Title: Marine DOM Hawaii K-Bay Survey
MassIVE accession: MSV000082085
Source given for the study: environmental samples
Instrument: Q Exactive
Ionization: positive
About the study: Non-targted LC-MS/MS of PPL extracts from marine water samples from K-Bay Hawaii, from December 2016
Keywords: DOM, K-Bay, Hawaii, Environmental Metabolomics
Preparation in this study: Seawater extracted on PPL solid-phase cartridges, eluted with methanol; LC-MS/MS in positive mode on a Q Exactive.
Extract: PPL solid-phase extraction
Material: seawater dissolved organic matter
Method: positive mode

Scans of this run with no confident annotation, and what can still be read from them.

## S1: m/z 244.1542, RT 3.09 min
86.0966 100 C5H12N+
167.0704 15 C9H11O3+ loss of C3H11NO
209.0809 8
181.0863 5 C10H13O3+ loss of C2H9NO
153.0549 5
132.1021 4 C6H14NO2+
Annotation: Ion formula probably C12H22NO4+. Likely class: Carboxylic acids and derivatives. Estimated probability 0.88.

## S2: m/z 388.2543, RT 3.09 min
89.0598 100 C4H9O2+
133.0860 68 C6H13O3+
371.2277 22 C16H35O9+ loss of NH3
177.1124 19 C8H17O4+
335.1121 8
353.1242 8
86.0966 6
87.0442 6 C4H7O2+
90.0630 6
372.2321 6
289.1073 5
134.0894 5
307.1172 4
353.0820 4
Annotation: Tentatively Octaethylene glycol, OCCOCCOCCOCCOCCOCCOCCOCCO (C16H34O9, [M+NH4]+). Estimated probability 0.59.
Structure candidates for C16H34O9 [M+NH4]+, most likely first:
- Octaethylene glycol, OCCOCCOCCOCCOCCOCCOCCOCCO: 0.59
- none of these: 0.41

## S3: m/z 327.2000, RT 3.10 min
89.0598 100 C4H9O2+
133.0860 54 C6H13O3+
310.1286 23
99.0442 19 C5H7O2+
103.0391 18 C4H7O3+
327.1990 14 precursor
117.0546 12 C5H9O3+
264.1237 9
177.1129 9 C8H17O4+
309.0965 9
292.1204 8
293.1027 8
103.0758 8 C5H11O2+
310.0923 8
Annotation: [M+H]+ of C14H30O8; a weak lead is heptaethylene glycol, OCCOCCOCCOCCOCCOCCOCCO or something close to it. Estimated probability 0.65.
Structure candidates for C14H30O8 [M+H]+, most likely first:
- heptaethylene glycol, OCCOCCOCCOCCOCCOCCOCCO: 0.13
- none of these: 0.87

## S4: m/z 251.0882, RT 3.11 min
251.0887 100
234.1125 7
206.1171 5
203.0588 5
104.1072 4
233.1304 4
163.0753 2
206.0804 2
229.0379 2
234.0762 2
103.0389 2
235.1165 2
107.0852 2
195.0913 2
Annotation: Low-mass fragments fit 107.0852 C8H11+, 103.0389 C4H7O3+.

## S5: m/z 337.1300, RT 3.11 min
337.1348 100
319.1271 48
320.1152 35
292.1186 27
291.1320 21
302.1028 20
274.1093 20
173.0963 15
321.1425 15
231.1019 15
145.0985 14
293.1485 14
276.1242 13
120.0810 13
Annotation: Low-mass fragments fit 120.0810 C8H10N+.

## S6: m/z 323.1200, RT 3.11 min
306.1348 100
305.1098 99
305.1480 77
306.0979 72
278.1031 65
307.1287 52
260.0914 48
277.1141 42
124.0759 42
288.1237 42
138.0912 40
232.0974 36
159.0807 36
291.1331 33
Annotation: Precursor loses H2O to 305.1098, CH2O2 to 277.1141. Low-mass fragments fit 124.0759 C7H10NO+.

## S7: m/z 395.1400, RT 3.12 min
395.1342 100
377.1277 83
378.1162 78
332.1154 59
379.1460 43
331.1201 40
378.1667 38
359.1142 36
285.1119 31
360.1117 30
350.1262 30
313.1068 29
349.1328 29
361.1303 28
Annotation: Reads as calcium adduct ion (CaC13H29N3O6S+). Estimated probability 0.65.

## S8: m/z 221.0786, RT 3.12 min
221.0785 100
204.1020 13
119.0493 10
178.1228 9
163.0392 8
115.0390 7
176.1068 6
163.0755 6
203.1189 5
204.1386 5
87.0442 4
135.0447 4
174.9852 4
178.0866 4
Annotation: Composition C10H14NaO4+; not identified further. This ion alone may not settle the call.

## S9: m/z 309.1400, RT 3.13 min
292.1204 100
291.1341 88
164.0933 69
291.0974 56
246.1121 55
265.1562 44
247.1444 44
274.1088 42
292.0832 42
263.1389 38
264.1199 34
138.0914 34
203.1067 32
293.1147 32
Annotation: Reads as calcium adduct ion (CaC12H29O4S+). Estimated probability 0.65.

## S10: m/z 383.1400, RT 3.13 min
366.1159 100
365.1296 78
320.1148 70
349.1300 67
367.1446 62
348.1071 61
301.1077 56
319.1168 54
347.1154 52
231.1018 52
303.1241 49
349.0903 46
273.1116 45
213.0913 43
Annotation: Reads as metal adduct ion. Estimated probability 0.67.

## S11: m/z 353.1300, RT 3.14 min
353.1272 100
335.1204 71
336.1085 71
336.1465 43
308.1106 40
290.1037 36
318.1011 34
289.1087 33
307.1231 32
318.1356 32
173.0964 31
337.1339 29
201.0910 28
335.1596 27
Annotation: Precursor loses H2O to 335.1204.

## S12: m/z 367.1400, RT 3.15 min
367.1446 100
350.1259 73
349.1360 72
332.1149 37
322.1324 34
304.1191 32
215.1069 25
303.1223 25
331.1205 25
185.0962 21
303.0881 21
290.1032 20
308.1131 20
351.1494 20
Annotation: Reads as metal adduct ion. Estimated probability 0.52.

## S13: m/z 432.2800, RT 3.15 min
89.0599 100 C4H9O2+ from *CCOCCO
133.0860 73 C6H13O3+ from *CCOCCOCCO
177.1124 26 C8H17O4+ from *CCOCCOCCOCCO
415.2539 18 C18H39O10+ loss of NH3
397.1099 9
415.1521 7
87.0443 6 C4H7O2+
333.0960 6
351.1072 6
379.1390 6
90.0631 6
379.1018 6
333.1339 5
86.0967 5
Annotation: [M+NH4]+ of C18H38O10, probably Nonaethylene glycol, OCCOCCOCCOCCOCCOCCOCCOCCOCCO. Likely class: Organooxygen compounds. Estimated probability 0.83.
Structure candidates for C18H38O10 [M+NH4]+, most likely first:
- Nonaethylene glycol, OCCOCCOCCOCCOCCOCCOCCOCCOCCO: 0.83
- none of these: 0.17

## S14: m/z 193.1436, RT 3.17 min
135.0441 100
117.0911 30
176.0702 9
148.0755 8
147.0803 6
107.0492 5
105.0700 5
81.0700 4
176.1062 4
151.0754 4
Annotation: C9H21O4+; most likely C9H20O4 as [M+H]+. No structure assigned.

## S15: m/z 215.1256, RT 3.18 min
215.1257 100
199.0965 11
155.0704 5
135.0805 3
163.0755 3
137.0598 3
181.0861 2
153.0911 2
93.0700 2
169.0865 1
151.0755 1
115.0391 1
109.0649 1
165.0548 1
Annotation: Ion formula probably C9H20NaO4+. This ion alone may not settle the call.

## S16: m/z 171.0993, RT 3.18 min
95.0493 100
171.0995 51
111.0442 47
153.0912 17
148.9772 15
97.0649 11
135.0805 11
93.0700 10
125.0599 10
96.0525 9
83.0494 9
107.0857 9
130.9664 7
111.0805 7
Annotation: No confident match or formula.

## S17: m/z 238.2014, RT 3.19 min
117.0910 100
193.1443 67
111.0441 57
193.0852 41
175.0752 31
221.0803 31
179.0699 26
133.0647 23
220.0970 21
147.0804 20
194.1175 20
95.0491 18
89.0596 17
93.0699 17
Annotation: Ion formula probably C11H28NO4+. This spectrum alone may not be enough to confirm it.

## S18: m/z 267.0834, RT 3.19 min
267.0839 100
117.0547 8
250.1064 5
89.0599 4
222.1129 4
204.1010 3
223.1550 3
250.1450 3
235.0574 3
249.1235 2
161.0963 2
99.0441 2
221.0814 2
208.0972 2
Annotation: Precursor loses CH4O to 235.0574. Low-mass fragments fit 117.0547 C5H9O3+, 89.0599 C4H9O2+.

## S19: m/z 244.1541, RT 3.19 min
167.0704 100 C9H11O3+ loss of C3H11NO
86.0966 82 C5H12N+
209.0810 57
153.0547 36
181.0865 34 C10H13O3+ loss of C2H9NO
163.0754 28 C10H11O2+ loss of C2H11NO2
227.0918 25
139.0754 20 C8H11O2+
111.0439 19 C6H7O2+
93.0699 18 C7H9+
135.0806 16 C9H11O+
107.0493 15 C7H7O+
121.0652 14 C8H9O+
127.0752 14 C7H11O2+
Annotation: Ion formula probably C12H22NO4+. Estimated probability 0.88.

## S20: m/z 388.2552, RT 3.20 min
89.0599 100 C4H9O2+
133.0860 67 C6H13O3+
371.2287 22 C16H35O9+ loss of NH3
177.1124 21 C8H17O4+
372.2318 7
335.1127 7
353.1248 7
87.0443 6 C4H7O2+
289.1074 6
307.1176 5
90.0632 5
134.0892 5
86.0966 4
Annotation: Tentatively Octaethylene glycol, OCCOCCOCCOCCOCCOCCOCCOCCO (C16H34O9, [M+NH4]+). Likely class: Organooxygen compounds. Estimated probability 0.59.
Structure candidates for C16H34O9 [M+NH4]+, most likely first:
- Octaethylene glycol, OCCOCCOCCOCCOCCOCCOCCOCCO: 0.59
- none of these: 0.41

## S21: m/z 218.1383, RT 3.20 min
183.1019 100 C10H15O3+ loss of H2O + NH3
155.0706 49 C8H11O3+ loss of C2H9NO
165.0912 38 C10H13O2+ loss of 2 H2O + NH3
99.0441 34 C5H7O2+
165.0546 27
95.0493 27 C6H7O+
137.0596 26 C8H9O2+ loss of C2H11NO2
109.0652 25 C7H9O+
201.0751 24
201.1031 23
101.0599 23 C5H9O2+
123.0806 21 C8H11O+ loss of C2H9NO3
150.0633 20
127.0755 20 C7H11O2+ loss of C3H9NO2
Annotation: C10H20NO4+; most likely C10H16O4 as [M+NH4]+. No structure assigned. Estimated probability 0.88.

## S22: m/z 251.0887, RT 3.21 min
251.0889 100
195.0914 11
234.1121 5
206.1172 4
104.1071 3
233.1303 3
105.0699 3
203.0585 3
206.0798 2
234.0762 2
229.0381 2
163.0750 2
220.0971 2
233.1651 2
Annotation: Low-mass fragments fit 105.0699 C8H9+, 104.1071 C5H14NO+.

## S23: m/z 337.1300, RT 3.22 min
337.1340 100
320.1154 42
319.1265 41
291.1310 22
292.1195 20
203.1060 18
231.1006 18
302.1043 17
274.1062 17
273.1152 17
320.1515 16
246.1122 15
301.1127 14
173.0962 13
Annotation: Precursor loses CH2O2 + H2O to 273.1152.

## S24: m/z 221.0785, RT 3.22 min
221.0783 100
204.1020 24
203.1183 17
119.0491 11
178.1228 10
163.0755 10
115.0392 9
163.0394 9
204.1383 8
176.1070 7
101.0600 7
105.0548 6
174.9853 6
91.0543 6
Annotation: Composition C10H14NaO4+; not identified further. This ion alone may not settle the call.

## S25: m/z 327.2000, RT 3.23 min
89.0599 100 C4H9O2+
133.0860 60 C6H13O3+
310.1287 15
117.0547 14 C5H9O3+
99.0442 13 C5H7O2+
177.1126 11 C8H17O4+
292.1182 8
116.0705 8
293.1028 7
311.1123 7
263.0897 6
247.0975 6
86.0967 6
264.1219 6
Annotation: Tentatively heptaethylene glycol, OCCOCCOCCOCCOCCOCCOCCO (C14H30O8, [M+H]+). Estimated probability 0.62.
Structure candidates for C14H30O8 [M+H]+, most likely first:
- heptaethylene glycol, OCCOCCOCCOCCOCCOCCOCCO: 0.62
- none of these: 0.38

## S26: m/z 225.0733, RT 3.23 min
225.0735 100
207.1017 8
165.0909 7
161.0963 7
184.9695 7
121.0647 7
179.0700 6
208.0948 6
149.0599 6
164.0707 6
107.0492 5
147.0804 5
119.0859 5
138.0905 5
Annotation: Ion formula probably C9H14NaO5+.

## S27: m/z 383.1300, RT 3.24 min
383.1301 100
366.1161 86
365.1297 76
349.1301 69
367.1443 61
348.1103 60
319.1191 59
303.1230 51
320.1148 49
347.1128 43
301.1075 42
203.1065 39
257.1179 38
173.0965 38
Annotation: Reads as calcium adduct ion (CaC16H27N2O4S+). Estimated probability 0.70.

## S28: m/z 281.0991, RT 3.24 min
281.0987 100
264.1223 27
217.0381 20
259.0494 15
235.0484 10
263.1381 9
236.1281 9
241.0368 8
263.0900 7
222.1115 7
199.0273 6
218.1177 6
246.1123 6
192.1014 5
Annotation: Unassigned.

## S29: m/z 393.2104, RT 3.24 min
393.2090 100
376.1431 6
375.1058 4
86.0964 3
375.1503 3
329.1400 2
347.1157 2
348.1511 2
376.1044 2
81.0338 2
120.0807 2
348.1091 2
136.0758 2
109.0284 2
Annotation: Low-mass fragments fit 120.0807 C8H10N+, 86.0964 C5H12N+, 81.0338 C5H5O+.
